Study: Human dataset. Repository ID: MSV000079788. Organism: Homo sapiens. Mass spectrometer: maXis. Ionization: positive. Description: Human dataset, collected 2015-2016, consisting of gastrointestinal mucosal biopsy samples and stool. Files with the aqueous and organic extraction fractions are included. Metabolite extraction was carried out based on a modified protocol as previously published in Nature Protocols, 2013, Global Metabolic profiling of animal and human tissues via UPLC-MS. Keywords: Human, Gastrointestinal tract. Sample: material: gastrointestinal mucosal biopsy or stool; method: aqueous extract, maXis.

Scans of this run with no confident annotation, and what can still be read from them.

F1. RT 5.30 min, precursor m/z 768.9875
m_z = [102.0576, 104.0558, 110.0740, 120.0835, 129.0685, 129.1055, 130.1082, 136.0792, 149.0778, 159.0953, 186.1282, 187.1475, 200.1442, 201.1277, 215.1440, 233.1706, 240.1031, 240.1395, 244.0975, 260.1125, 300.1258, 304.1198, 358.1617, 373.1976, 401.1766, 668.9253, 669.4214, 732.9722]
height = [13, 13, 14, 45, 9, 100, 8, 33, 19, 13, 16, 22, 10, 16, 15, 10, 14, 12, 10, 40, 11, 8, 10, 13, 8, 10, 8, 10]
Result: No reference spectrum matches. No confident formula.

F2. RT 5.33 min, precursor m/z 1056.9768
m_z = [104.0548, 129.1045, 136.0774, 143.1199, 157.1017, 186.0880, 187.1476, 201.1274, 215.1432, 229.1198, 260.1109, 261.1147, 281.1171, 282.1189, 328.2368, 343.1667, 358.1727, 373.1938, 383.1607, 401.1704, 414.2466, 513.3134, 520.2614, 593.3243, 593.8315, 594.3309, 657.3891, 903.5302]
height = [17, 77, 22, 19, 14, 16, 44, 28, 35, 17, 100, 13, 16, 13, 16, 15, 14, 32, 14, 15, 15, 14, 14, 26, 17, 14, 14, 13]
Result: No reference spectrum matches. No confident formula. Fragments with one fitting formula: 157.1017 C12H13+.

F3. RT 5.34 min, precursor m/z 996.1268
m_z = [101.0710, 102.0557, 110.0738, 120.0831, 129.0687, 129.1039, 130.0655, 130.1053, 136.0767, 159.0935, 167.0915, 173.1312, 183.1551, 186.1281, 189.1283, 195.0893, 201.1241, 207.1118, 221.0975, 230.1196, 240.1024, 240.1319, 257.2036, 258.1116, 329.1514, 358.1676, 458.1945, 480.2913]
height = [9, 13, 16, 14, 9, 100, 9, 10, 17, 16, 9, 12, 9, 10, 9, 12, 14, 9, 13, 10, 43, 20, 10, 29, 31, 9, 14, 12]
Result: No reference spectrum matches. No confident formula. Fragments with one fitting formula: 130.0655 C9H8N+, 102.0557 C4H8NO2+, 101.0710 C4H9N2O+.

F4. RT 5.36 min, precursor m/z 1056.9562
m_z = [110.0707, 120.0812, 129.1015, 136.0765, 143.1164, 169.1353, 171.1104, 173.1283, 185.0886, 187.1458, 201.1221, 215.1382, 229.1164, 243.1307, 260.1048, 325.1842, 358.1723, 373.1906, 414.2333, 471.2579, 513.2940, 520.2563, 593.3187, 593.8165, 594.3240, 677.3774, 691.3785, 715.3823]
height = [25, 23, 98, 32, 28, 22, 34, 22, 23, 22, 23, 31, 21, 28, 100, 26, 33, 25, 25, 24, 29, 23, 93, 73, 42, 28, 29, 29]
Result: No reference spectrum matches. No confident formula. Fragments with one fitting formula: 136.0765 C8H10NO+. Often a marker: 136.0765 (tyrosine immonium); isomers are possible.

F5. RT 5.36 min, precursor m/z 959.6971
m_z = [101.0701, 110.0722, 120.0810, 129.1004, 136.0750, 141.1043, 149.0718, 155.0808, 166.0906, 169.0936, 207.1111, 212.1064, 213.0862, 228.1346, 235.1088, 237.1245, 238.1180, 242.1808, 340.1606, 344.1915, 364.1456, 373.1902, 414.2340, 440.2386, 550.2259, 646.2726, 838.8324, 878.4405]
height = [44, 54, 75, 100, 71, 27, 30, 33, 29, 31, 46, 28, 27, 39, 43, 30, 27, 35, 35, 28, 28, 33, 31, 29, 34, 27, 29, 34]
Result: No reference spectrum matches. No confident formula. Fragments with one fitting formula: 101.0701 C4H9N2O+.

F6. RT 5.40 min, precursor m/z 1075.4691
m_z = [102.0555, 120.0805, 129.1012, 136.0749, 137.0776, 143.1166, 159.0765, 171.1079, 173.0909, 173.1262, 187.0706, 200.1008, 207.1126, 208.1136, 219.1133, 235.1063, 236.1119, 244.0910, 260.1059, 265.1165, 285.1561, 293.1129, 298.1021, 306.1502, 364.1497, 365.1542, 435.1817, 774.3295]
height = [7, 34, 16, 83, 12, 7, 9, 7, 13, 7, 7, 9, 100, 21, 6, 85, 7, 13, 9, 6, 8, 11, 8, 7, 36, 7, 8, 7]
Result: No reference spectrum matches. No confident formula. Fragments with one fitting formula: 102.0555 C4H8NO2+.

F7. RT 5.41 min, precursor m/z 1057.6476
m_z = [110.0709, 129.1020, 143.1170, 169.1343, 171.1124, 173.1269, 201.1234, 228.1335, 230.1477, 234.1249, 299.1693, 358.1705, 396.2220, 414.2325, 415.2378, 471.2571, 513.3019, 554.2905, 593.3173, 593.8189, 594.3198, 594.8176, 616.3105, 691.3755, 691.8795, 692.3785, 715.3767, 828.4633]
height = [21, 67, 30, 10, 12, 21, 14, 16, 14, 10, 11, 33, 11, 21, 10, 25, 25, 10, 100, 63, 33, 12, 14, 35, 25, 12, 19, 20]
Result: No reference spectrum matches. No confident formula. Fragments with one fitting formula: 169.1343 C9H17N2O+.

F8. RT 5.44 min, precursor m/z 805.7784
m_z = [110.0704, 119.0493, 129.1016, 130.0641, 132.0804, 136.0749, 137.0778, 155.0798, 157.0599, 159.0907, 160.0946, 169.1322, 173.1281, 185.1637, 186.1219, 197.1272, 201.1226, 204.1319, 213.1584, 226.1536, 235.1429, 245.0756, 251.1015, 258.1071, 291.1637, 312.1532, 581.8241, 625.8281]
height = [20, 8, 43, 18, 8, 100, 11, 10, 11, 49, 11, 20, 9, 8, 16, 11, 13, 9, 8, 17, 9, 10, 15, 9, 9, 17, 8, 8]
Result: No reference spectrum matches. No confident formula. Fragments with one fitting formula: 132.0804 C9H10N+.

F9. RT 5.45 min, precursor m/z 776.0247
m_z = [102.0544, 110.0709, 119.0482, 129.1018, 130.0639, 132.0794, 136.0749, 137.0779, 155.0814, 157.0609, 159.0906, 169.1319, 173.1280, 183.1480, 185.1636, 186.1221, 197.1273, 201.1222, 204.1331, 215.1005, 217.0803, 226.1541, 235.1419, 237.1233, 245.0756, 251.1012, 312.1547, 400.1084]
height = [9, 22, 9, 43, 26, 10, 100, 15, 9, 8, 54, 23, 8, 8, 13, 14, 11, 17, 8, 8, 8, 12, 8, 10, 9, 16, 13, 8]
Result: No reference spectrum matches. No confident formula. Fragments with one fitting formula: 102.0544 C4H8NO2+.

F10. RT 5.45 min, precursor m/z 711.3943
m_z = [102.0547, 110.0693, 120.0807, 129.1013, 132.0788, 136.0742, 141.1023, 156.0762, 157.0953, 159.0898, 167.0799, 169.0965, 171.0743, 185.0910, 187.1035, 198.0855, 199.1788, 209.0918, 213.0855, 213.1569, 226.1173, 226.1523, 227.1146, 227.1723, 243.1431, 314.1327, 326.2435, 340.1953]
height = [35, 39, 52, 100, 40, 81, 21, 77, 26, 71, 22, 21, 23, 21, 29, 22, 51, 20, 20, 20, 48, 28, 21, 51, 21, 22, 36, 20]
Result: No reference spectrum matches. No confident formula. Fragments with one fitting formula: 102.0547 C4H8NO2+.

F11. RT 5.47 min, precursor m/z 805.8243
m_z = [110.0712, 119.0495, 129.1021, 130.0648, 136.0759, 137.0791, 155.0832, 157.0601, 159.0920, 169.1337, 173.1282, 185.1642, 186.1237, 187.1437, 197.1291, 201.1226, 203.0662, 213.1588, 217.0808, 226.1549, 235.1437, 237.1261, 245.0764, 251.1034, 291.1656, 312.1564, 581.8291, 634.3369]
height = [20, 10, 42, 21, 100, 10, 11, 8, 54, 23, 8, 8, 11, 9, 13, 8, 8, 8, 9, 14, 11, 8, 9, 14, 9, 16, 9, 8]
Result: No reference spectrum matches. No confident formula. Fragments with one fitting formula: 130.0648 C9H8N+. Often a marker: 130.0648 (indole methylene); isomers are possible.

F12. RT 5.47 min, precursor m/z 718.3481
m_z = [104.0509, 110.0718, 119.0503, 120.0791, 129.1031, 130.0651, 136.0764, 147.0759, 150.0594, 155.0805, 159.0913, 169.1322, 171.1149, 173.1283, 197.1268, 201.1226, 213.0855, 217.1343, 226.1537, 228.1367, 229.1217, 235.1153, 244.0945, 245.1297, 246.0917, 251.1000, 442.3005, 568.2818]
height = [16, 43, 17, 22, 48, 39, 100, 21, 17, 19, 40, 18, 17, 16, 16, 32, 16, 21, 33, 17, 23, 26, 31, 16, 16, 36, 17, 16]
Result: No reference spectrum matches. No confident formula. Fragments with one fitting formula: 136.0764 C8H10NO+, 130.0651 C9H8N+. Often a marker: 136.0764 (tyrosine immonium), 130.0651 (indole methylene); isomers are possible.

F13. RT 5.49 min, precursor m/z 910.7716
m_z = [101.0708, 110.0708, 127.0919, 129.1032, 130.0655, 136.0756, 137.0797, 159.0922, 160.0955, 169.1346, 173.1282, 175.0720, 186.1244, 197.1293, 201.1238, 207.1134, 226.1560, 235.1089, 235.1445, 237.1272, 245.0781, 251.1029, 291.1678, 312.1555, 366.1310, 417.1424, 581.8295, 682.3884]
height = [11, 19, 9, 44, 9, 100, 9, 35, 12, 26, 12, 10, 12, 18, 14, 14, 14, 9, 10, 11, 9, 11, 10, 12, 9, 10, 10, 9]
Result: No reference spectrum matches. No confident formula. Fragments with one fitting formula: 130.0655 C9H8N+, 101.0708 C4H9N2O+.

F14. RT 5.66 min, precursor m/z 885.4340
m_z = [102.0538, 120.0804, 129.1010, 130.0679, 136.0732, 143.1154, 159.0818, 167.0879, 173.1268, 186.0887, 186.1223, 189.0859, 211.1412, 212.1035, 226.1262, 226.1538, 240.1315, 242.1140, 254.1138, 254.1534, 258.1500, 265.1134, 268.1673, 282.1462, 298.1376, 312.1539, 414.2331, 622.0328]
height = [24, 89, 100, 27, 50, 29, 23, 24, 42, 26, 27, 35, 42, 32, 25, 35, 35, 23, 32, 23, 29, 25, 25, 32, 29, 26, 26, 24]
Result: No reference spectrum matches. No confident formula. Fragments with one fitting formula: 102.0538 C4H8NO2+.

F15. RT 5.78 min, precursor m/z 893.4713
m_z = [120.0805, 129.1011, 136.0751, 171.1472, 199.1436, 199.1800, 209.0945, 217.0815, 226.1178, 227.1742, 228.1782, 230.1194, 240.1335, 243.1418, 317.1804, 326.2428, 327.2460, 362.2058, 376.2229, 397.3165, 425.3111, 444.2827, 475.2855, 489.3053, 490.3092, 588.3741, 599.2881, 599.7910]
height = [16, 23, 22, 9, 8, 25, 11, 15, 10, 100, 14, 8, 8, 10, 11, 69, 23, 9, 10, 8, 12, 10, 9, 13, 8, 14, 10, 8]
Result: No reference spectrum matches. No confident formula.

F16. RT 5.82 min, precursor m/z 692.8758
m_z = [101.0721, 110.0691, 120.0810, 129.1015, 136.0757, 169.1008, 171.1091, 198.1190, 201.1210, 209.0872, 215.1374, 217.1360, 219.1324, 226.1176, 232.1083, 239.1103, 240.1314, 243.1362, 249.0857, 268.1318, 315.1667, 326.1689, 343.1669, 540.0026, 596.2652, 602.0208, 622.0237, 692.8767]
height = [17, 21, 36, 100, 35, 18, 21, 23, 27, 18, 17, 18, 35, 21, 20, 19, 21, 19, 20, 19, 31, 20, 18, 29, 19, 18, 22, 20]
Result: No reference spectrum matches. No confident formula. Fragments with one fitting formula: 169.1008 C13H13+.

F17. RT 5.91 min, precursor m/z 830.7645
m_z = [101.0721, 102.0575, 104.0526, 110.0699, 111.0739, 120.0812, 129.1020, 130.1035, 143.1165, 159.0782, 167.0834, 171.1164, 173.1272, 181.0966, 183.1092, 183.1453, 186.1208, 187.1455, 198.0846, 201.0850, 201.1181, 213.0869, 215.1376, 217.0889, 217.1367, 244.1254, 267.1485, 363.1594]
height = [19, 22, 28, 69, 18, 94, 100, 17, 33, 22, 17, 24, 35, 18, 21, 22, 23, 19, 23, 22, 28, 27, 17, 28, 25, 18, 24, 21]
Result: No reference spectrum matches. No confident formula. Fragments with one fitting formula: 171.1164 C13H15+.

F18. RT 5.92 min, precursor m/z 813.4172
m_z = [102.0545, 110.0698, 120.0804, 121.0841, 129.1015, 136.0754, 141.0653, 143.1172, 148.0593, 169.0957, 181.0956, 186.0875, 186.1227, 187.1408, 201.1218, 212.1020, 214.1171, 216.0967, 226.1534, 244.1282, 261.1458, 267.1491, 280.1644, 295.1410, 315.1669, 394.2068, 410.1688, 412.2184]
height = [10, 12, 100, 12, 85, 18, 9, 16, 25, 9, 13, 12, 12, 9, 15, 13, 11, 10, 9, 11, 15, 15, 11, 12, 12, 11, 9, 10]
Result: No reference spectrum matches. No confident formula. Fragments with one fitting formula: 102.0545 C4H8NO2+.

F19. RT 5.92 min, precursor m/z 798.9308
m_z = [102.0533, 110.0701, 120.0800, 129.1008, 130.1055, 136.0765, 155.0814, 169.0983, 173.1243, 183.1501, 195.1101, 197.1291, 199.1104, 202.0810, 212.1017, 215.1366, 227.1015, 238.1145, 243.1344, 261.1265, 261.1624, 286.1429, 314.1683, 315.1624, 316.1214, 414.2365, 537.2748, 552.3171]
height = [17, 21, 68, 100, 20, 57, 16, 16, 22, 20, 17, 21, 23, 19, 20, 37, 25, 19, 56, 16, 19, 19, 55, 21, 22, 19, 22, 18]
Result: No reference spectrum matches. No confident formula. Fragments with one fitting formula: 136.0765 C8H10NO+. Often a marker: 136.0765 (tyrosine immonium); isomers are possible.
